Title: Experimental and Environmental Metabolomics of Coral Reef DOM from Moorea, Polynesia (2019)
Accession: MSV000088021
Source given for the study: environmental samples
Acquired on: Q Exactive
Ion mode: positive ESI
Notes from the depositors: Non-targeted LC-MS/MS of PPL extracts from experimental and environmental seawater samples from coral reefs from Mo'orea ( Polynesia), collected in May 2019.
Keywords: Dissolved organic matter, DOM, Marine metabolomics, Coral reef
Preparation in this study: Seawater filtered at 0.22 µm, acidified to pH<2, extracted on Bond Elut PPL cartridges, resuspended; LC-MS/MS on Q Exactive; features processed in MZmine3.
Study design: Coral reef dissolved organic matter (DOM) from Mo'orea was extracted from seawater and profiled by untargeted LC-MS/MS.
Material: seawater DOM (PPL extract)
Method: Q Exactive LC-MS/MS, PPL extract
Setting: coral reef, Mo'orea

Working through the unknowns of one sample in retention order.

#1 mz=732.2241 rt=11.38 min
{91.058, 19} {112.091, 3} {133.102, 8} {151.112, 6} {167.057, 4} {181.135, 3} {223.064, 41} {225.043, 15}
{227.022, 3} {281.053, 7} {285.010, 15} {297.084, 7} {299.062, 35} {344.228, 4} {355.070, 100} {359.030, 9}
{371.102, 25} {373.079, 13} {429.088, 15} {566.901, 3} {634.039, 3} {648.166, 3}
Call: Reads as siloxane background ion. (p = 0.95)

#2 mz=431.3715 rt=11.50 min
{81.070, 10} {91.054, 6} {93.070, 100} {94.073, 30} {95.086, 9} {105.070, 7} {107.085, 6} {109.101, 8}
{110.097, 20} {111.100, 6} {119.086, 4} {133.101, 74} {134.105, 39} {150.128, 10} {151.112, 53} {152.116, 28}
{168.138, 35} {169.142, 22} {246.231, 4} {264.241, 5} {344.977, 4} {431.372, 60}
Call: Ion formula C28H48NO2+; adduct and structure open. The selected precursor is its M+1 isotope peak. (p = 0.96)

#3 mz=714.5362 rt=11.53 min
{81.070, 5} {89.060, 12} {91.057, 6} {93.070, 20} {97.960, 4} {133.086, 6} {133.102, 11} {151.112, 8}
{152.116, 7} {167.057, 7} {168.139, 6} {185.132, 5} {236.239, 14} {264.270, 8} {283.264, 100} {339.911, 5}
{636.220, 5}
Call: Ion C36H76NO12+, likely [M+NH4]+ of C36H72O12; structure open. Class: Fatty Acyls. (p = 0.89).
Chance of each structure for C36H72O12 [M+NH4]+: CCCCCCCCCCCCCCCC(=O)OCCOCCOCCOCCOCCOCCOCCOCCOCCOCCO, p=51%; something else, p=49%
Fragment ions: 81.070 C6H9+; 89.060 C4H9O2+; 93.070 C7H9+; 133.086 C6H13O3+; 133.102 C10H13+; 151.112 C10H15O+; 168.139 C10H18NO+; 185.132 C14H17+; 283.264 C18H35O2+

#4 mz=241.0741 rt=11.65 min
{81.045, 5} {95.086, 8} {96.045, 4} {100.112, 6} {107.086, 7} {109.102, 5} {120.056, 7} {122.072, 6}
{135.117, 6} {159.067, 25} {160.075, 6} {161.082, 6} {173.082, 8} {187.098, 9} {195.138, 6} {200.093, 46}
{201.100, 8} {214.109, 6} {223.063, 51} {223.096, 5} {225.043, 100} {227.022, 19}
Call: Reads as siloxane background ion. (p = 0.95)

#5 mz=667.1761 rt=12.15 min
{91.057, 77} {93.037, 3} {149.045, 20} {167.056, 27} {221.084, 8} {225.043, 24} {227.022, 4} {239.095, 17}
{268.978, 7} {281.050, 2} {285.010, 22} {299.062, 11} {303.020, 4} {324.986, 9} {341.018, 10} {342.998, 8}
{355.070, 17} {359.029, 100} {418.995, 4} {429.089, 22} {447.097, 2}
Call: Reads as siloxane background ion. (p = 0.95)

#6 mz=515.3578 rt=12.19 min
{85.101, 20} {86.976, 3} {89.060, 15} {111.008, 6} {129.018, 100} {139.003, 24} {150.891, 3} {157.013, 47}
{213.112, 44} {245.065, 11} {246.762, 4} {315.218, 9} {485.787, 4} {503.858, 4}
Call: Likely Butyryl trihexyl citrate, CCCCCCOC(=O)CC(CC(=O)OCCCCCC)(OC(=O)CCC)C(=O)OCCCCCC (C28H50O8, [M+H]+). Class: Carboxylic acids and derivatives. (p = 0.81).
Chance of each structure for C28H50O8 [M+H]+: Butyryl trihexyl citrate, CCCCCCOC(=O)CC(CC(=O)OCCCCCC)(OC(=O)CCC)C(=O)OCCCCCC, p=81%; something else, p=19%
Fragment ions: 85.101 C6H13+; 111.008 C5H3O3+; 129.018 C5H5O4+; 157.013 C6H5O5+; 213.112 C11H17O4+; 245.065 C10H13O7+

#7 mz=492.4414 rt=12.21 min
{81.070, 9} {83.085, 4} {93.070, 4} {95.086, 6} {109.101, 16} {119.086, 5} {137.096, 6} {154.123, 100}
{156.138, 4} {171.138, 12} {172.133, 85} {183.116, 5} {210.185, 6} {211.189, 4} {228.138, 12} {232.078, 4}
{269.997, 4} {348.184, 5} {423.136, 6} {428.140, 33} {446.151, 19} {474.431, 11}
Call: Best ion formula, uncertain: C31H58NO3+. (p = 0.87).
Fragment ions: 81.070 C6H9+; 83.085 C6H11+; 95.086 C7H11+; 109.101 C8H13+; 119.086 C9H11+; 137.096 C9H13O+; 154.123 C9H16NO+; 156.138 C9H18NO+; 171.138 C10H19O2+; 172.133 C9H18NO2+; 183.116 C14H15+; 210.185 C13H24NO+; 474.431 C31H56NO2+

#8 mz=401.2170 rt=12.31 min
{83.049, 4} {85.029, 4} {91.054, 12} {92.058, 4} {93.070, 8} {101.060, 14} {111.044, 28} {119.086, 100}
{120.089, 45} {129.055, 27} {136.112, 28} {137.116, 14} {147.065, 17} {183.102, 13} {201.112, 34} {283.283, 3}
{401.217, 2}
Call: [M+H]+ of C20H32O8; a weak lead is (AA-BD)2 cylic, O=C1CCCCC(=O)OCCCCOC(=O)CCCCC(=O)OCCCCO1 or something close to it. (p = 0.58).
Chance of each structure for C20H32O8 [M+H]+: (AA-BD)2 cylic, O=C1CCCCC(=O)OCCCCOC(=O)CCCCC(=O)OCCCCO1, p=18%; CC1OC(=O)CCCCC(=O)OC(C)C(C)OC(=O)CCCCC(=O)OC1C (in silico), p=3%; something else, p=79%
Fragment ions: 91.054 C7H7+; 93.070 C7H9+; 101.060 C5H9O2+; 111.044 C6H7O2+; 119.086 C9H11+; 129.055 C6H9O3+; 147.065 C6H11O4+; 183.102 C10H15O3+; 201.112 C10H17O4+; 401.217 C20H33O8+ precursor
